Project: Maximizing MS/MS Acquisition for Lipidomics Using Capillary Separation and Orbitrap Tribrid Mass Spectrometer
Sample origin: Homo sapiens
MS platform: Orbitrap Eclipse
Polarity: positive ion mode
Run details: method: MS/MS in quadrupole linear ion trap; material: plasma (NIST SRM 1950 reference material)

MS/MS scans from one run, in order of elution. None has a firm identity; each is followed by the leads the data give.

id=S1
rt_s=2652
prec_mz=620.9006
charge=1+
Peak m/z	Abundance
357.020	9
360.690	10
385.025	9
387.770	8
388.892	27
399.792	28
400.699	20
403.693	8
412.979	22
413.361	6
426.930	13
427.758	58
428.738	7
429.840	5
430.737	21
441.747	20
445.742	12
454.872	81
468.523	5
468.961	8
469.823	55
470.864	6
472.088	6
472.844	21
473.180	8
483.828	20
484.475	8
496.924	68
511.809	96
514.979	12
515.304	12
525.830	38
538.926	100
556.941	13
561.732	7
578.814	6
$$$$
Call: Reads as inorganic or metal-containing ion. Confidence 0.65.

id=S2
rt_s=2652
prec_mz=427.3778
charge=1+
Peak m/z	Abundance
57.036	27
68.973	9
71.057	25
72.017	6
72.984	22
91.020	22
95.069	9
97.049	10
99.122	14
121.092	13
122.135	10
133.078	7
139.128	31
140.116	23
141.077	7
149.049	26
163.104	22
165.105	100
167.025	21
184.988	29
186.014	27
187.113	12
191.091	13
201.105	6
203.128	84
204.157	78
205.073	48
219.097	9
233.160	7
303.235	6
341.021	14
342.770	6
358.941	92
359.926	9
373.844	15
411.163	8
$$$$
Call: Tentative composition C26H51O4+. Much of the strong signal is not assigned to this ion.

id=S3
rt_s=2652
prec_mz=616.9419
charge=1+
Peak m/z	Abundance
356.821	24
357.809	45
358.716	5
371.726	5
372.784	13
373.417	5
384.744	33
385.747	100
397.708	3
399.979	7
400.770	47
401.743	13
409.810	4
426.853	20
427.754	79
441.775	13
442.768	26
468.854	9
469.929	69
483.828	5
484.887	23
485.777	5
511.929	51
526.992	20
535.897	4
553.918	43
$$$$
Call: Reads as inorganic or metal-containing ion. Confidence 0.65.

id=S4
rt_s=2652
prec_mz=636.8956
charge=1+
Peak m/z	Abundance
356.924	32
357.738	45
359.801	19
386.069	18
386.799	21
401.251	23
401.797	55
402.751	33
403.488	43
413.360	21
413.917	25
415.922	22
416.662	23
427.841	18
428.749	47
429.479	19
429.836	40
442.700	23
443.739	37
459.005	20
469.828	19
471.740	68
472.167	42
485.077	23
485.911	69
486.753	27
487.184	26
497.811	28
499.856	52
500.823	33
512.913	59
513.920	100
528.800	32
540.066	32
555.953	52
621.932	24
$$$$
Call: Reads as inorganic or metal-containing ion. Confidence 0.65.

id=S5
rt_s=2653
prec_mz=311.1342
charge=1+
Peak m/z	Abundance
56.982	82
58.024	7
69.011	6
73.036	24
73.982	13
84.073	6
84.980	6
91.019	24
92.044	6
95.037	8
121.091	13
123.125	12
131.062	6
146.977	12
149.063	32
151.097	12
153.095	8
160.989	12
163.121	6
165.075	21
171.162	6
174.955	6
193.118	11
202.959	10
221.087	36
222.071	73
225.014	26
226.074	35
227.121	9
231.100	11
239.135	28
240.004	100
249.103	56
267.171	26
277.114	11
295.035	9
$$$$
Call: Reads as siloxane background ion. A better scan would help confirm this. Confidence 0.93.

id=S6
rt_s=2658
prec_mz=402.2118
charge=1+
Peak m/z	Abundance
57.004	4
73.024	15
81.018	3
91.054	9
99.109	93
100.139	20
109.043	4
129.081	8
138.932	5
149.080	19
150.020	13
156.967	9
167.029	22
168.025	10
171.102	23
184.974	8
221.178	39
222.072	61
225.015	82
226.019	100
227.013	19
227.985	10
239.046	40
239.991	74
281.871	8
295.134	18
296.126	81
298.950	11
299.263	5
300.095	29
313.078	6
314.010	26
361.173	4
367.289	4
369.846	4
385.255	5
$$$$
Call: Reads as siloxane background ion. A better scan would help confirm this. Confidence 0.93.

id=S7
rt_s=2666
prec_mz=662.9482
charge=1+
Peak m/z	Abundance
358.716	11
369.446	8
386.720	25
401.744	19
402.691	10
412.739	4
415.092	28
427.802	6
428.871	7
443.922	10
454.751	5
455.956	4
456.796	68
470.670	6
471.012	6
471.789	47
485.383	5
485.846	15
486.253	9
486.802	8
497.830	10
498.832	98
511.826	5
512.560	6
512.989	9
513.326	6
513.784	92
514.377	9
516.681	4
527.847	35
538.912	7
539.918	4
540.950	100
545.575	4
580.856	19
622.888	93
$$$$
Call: Reads as inorganic or metal-containing ion. Confidence 0.65.

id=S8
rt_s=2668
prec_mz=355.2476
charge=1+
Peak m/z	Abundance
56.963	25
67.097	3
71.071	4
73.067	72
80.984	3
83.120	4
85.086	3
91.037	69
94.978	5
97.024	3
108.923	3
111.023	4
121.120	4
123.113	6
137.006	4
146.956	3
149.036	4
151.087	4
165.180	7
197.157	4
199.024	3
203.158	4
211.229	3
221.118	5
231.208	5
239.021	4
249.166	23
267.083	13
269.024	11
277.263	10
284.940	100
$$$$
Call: Tentative composition C20H35O5+. This ion alone may not settle the call. Much of the strong signal is not assigned to this ion.

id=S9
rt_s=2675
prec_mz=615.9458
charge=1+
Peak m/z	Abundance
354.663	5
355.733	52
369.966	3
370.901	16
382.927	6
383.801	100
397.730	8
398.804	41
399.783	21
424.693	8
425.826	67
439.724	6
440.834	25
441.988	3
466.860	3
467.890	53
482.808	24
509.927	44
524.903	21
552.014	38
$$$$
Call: Reads as inorganic or metal-containing ion. Confidence 0.65.

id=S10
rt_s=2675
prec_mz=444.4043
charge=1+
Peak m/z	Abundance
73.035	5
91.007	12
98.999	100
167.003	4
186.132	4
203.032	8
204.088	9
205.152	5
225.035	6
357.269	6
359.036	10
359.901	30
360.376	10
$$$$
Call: Ion formula C26H54NO4+; adduct and structure open. A better scan would help confirm this. Much of the strong signal is not assigned to this ion.

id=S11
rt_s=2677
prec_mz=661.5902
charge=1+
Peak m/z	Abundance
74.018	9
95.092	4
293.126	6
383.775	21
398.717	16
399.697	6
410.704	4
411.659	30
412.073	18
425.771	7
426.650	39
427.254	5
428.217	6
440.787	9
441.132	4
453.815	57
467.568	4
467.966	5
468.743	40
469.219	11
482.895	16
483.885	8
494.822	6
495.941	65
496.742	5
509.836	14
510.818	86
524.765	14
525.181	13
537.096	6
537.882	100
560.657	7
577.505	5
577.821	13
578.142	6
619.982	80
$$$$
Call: Reads as inorganic or metal-containing ion. Confidence 0.65.

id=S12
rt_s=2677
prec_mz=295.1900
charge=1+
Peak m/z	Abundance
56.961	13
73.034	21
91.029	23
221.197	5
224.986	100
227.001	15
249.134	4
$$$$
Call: Reads as siloxane background ion. A better scan would help confirm this. Confidence 0.93.

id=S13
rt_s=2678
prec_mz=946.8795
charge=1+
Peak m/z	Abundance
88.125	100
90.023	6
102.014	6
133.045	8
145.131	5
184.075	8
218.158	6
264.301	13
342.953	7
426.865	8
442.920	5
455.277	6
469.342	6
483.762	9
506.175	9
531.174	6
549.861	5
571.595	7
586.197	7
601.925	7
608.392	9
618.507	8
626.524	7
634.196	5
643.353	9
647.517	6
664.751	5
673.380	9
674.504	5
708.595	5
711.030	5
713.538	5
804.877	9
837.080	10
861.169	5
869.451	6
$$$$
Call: Tentative composition C60H116NO6+. Much of the strong signal is not assigned to this ion.

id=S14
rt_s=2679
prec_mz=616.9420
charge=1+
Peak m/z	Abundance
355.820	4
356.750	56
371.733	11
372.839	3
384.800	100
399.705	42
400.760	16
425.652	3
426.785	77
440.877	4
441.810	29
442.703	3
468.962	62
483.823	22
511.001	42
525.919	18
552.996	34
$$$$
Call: Reads as inorganic or metal-containing ion. Confidence 0.65.

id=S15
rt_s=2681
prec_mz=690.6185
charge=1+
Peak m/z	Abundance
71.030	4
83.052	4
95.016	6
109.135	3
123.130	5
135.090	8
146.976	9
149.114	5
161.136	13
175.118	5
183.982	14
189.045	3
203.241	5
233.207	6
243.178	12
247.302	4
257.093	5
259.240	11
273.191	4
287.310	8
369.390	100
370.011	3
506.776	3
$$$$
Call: Tentative composition C47H80NO2+. A better scan would help confirm this. Much of the strong signal is not assigned to this ion.
